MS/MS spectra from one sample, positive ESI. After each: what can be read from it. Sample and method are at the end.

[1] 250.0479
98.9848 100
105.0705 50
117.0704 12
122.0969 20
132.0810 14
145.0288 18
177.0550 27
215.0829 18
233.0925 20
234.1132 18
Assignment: Ranked ion formulas (unconfirmed): C8H13NO6P+ (39% of fragment height). It comes off at 6.4 min.

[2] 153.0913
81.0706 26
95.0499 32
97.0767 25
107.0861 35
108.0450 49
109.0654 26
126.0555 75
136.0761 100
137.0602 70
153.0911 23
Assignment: C9H13O2+; most likely C9H12O2 as [M+H]+. No structure assigned. It comes off at 6.3 min.

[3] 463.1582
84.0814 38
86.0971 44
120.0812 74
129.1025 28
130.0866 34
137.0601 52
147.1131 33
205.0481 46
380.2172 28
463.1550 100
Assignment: Ranked ion formulas (unconfirmed): C19H23N6O8+ (88% of fragment height). Small ions: 147.1131 C6H15N2O2+, 130.0866 C6H12NO2+, 129.1025 C6H13N2O+, 120.0812 C8H10N+, 86.0971 C5H12N+, 84.0814 C5H10N+. Often a marker: 120.0812 (phenylalanine immonium), 86.0971 (leucine or isoleucine immonium), 84.0814 (lysine or pipecolate immonium); isomers are possible. It comes off at 6.3 min.

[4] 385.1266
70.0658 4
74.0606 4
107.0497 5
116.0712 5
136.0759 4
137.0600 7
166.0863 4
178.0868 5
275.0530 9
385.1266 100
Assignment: Small ions: 136.0759 C8H10NO+, 116.0712 C5H10NO2+, 107.0497 C7H7O+, 74.0606 C3H8NO+, 70.0658 C4H8N+. Often a marker: 136.0759 (tyrosine immonium), 70.0658 (proline immonium); isomers are possible. It comes off at 6.3 min.

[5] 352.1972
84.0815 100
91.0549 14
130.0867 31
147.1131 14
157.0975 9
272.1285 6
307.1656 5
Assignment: Ranked ion formulas (unconfirmed): C15H30NO8+ (53% of fragment height). Small ions: 130.0867 C6H12NO2+, 91.0549 C7H7+, 84.0815 C5H10N+. Often a marker: 84.0815 (lysine or pipecolate immonium); isomers are possible. It comes off at 6.4 min.

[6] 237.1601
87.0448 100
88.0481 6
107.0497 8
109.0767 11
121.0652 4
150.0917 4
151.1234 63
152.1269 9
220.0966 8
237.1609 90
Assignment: Tentative composition C13H21N2O2+. It comes off at 6.3 min.
Fragment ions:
87.0448 C4H7O2+
107.0497 C7H7O+
109.0767 C6H9N2+
121.0652 C8H9O+
150.0917 C9H12NO+ (C4H9NO lost)
151.1234 C9H15N2+ (C4H6O2 lost)
237.1609 precursor

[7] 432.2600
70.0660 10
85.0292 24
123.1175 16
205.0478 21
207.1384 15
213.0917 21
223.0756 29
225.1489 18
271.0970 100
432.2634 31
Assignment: Small ions: 123.1175 C9H15+, 85.0292 C4H5O2+. It comes off at 6.4 min.

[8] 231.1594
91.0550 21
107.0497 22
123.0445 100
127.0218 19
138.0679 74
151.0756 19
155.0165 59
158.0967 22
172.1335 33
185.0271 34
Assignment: C12H23O4+; most likely C12H22O4 as [M+H]+. No structure assigned. Some main peaks are unassigned, so the spectrum may be mixed. It comes off at 6.4 min.

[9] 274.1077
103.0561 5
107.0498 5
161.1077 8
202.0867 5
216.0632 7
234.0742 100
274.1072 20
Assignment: Tentative composition C15H16NO4+. This ion alone may not settle the call. It comes off at 6.3 min.

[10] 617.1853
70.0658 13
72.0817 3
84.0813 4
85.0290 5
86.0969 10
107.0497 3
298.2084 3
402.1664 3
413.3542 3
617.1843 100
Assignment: Small ions: 107.0497 C7H7O+, 86.0969 C5H12N+, 85.0290 C4H5O2+, 84.0813 C5H10N+, 70.0658 C4H8N+. Often a marker: 86.0969 (leucine or isoleucine immonium), 84.0813 (lysine or pipecolate immonium), 70.0658 (proline immonium); isomers are possible. It comes off at 6.3 min.

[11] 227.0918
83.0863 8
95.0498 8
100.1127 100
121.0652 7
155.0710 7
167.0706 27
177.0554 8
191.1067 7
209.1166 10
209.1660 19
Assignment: Ion formula C11H15O5+; adduct and structure open. This scan alone may not settle the call. Some main peaks are unassigned, so the spectrum may be mixed. It comes off at 6.3 min.

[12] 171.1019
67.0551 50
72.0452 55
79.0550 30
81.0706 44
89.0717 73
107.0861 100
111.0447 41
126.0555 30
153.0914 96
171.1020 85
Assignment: C9H15O3+; most likely C9H14O3 as [M+H]+. No structure assigned. It comes off at 6.2 min.
Fragment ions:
67.0551 C5H7+
79.0550 C6H7+ (C3H8O3 lost)
81.0706 C6H9+ (C3H6O3 lost)
107.0861 C8H11+ (CH2O2 + H2O lost)
111.0447 C6H7O2+ (C3H8O lost)
153.0914 C9H13O2+ (H2O lost)
171.1020 precursor

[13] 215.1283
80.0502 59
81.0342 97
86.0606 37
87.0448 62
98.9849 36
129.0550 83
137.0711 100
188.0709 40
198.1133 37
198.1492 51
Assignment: C11H19O4+; most likely C11H18O4 as [M+H]+. No structure assigned. It comes off at 6.3 min.

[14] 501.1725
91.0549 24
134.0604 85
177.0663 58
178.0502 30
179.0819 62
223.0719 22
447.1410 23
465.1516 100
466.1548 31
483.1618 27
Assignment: Precursor loses C12H20O10 to 177.0663. Small ions: 134.0604 C8H8NO+, 91.0549 C7H7+. Often a marker: 91.0549 (benzyl or tropylium); isomers are possible. It comes off at 6.3 min.

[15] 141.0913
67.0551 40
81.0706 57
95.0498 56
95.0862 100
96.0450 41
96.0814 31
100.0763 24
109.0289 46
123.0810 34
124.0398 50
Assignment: C8H13O2+; most likely C8H12O2 as [M+H]+. No structure assigned. It comes off at 6.3 min.
Fragment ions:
67.0551 C5H7+ (C3H6O2 lost)
81.0706 C6H9+ (C2H4O2 lost)
95.0498 C6H7O+ (C2H6O lost)
95.0862 C7H11+ (CH2O2 lost)
123.0810 C8H11O+ (H2O lost)

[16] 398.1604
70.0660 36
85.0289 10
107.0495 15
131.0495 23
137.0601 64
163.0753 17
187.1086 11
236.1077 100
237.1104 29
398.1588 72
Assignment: Precursor loses C6H10O5 to 236.1077. Small ions: 131.0495 C9H7O+, 107.0495 C7H7O+, 85.0289 C4H5O2+. It comes off at 6.2 min.

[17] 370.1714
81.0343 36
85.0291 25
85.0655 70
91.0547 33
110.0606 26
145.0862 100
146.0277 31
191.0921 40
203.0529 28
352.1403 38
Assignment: Tentative composition C14H28NO10+. This ion alone may not settle the call. It comes off at 6.4 min.
Fragment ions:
81.0343 C5H5O+
85.0291 C4H5O2+
85.0655 C5H9O+
91.0547 C7H7+
110.0606 C6H8NO+
145.0862 C7H13O3+
191.0921 C8H15O5+

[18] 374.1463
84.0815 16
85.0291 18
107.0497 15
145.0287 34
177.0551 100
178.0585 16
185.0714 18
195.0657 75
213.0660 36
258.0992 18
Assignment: C16H24NO9+; most likely C16H20O9 as [M+NH4]+. No structure assigned. It comes off at 6.3 min.
Fragment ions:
85.0291 C4H5O2+
107.0497 C7H7O+
145.0287 C9H5O2+
177.0551 C10H9O3+
195.0657 C10H11O4+
258.0992 C11H16NO6+

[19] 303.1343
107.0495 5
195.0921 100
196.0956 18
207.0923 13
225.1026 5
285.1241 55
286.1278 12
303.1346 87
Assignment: [M+H]+ of C16H18N2O4; best candidate, uncertain: Aspergillspin B, OCC(O)C(O)CC(O)c1nccc2c1[nH]c1ccccc12. Class: Harmala alkaloids. It comes off at 6.4 min.
Fragment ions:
107.0495 C7H7O+
195.0921 C13H11N2+
207.0923 C14H11N2+ (C2H8O4 lost)
225.1026 C14H13N2O+ (C2H6O3 lost)
285.1241 C16H17N2O3+ (H2O lost)
303.1346 precursor
Structure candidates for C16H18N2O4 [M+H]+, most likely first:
Aspergillspin B, OCC(O)C(O)CC(O)c1nccc2c1[nH]c1ccccc12, p=63%
other, p=37%

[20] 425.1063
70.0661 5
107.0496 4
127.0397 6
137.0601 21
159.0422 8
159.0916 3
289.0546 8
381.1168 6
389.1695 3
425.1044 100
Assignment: Precursor loses CO2 to 381.1168. Small ions: 127.0397 C6H7O3+, 107.0496 C7H7O+. It comes off at 6.3 min.

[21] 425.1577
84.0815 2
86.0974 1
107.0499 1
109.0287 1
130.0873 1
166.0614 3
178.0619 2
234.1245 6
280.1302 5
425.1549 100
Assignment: Small ions: 166.0614 C7H8N3O2+, 130.0873 C6H12NO2+, 109.0287 C6H5O2+, 107.0499 C7H7O+, 84.0815 C5H10N+. Often a marker: 84.0815 (lysine or pipecolate immonium); isomers are possible. It comes off at 6.4 min.

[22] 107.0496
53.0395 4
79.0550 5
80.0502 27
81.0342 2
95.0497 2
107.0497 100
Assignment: Ion formula C7H7O+; adduct and structure open. It comes off at 6.4 min.

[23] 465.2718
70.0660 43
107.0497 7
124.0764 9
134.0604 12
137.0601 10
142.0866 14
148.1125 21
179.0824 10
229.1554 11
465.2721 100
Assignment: Small ions: 148.1125 C10H14N+, 142.0866 C7H12NO2+, 134.0604 C8H8NO+, 124.0764 C7H10NO+, 107.0497 C7H7O+. It comes off at 6.2 min.

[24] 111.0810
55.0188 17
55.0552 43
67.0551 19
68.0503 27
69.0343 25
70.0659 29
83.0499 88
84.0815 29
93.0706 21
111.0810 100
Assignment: Precursor loses H2O to 93.0706, C2H4 to 83.0499, C3H6 to 69.0343, C4H8 to 55.0188. Small ions: 93.0706 C7H9+, 83.0499 C5H7O+, 70.0659 C4H8N+. Often a marker: 70.0659 (proline immonium); isomers are possible. It comes off at 6.3 min.

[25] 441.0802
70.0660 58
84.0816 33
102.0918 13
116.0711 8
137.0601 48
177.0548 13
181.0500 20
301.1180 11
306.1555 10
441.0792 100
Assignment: Small ions: 116.0711 C5H10NO2+, 102.0918 C5H12NO+, 84.0816 C5H10N+. Often a marker: 84.0816 (lysine or pipecolate immonium); isomers are possible. It comes off at 6.3 min.

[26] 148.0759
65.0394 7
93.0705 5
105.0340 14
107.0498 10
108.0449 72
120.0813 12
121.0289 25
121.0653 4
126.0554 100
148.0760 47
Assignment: Ion formula C9H10NO+; adduct and structure open. May be an in-source fragment. It comes off at 6.4 min.

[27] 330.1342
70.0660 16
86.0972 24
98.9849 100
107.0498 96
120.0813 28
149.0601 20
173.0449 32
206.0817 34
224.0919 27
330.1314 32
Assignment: Tentative composition C18H20NO5+. This spectrum alone may not be enough to confirm it. It comes off at 6.3 min.
Fragment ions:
70.0660 C4H8N+
86.0972 C5H12N+
107.0498 C7H7O+
120.0813 C8H10N+
149.0601 C9H9O2+
173.0449 C7H9O5+
206.0817 C11H12NO3+
224.0919 C11H14NO4+
330.1314 precursor

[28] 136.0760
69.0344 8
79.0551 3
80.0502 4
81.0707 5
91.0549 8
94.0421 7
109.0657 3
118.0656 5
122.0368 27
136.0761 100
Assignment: Ion formula C8H10NO+; adduct and structure open. It comes off at 6.3 min.
Fragment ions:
69.0344 C4H5O+ (C4H5N lost)
79.0551 C6H7+ (C2H3NO lost)
80.0502 C5H6N+ (C3H4O lost)
81.0707 C6H9+ (C2HNO lost)
91.0549 C7H7+ (CH3NO lost)
94.0421 C6H6O+•
109.0657 C7H9O+ (HCN lost)
118.0656 C8H8N+ (H2O lost)
136.0761 precursor

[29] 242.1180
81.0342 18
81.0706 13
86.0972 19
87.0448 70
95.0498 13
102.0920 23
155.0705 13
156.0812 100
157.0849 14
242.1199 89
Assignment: C15H16NO2+; most likely C15H16NO2 as [M]+. No structure assigned. It comes off at 6.3 min.
Fragment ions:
81.0342 C5H5O+
81.0706 C6H9+
87.0448 C4H7O2+
95.0498 C6H7O+
156.0812 C11H10N+ (C4H6O2 lost)
242.1199 precursor

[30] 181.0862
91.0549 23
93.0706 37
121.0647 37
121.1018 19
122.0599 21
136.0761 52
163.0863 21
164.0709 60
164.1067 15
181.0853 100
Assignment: Precursor loses C2H4O2 to 121.0647. Small ions: 136.0761 C8H10NO+, 121.1018 C9H13+, 93.0706 C7H9+, 91.0549 C7H7+. Often a marker: 136.0761 (tyrosine immonium), 91.0549 (benzyl or tropylium); isomers are possible. It comes off at 6.4 min.

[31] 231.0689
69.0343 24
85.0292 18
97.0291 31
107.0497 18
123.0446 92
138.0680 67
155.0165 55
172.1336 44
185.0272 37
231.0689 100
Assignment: Tentative composition C10H15O4S+. It comes off at 6.4 min.
Fragment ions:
69.0343 C4H5O+
85.0292 C4H5O2+
97.0291 C5H5O2+
107.0497 C7H7O+
123.0446 C7H7O2+
138.0680 C8H10O2+•
155.0165 C7H7O2S+ (C3H8O2 lost)
185.0272 C8H9O3S+ (C2H6O lost)
231.0689 precursor

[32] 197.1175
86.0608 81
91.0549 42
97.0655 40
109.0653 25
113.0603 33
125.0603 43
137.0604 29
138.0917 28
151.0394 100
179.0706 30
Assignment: C11H17O3+; most likely C11H16O3 as [M+H]+. No structure assigned. It comes off at 6.3 min.
Fragment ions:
91.0549 C7H7+
97.0655 C6H9O+
109.0653 C7H9O+ (C4H8O2 lost)
113.0603 C6H9O2+ (C5H8O lost)
125.0603 C7H9O2+ (C4H8O lost)
137.0604 C8H9O2+ (C3H8O lost)

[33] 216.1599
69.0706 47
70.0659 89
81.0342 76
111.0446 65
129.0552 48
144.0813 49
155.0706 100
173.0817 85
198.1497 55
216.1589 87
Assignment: Precursor loses H2O to 198.1497. Small ions: 129.0552 C6H9O3+, 70.0659 C4H8N+, 69.0706 C5H9+. Often a marker: 70.0659 (proline immonium); isomers are possible. It comes off at 6.3 min.

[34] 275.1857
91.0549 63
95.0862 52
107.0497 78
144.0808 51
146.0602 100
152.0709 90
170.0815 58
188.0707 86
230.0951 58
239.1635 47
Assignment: Small ions: 95.0862 C7H11+. It comes off at 6.2 min.

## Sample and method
Sample origin: Cyrtopodium glutiniferum
MS platform: Q Exactive Plus
Study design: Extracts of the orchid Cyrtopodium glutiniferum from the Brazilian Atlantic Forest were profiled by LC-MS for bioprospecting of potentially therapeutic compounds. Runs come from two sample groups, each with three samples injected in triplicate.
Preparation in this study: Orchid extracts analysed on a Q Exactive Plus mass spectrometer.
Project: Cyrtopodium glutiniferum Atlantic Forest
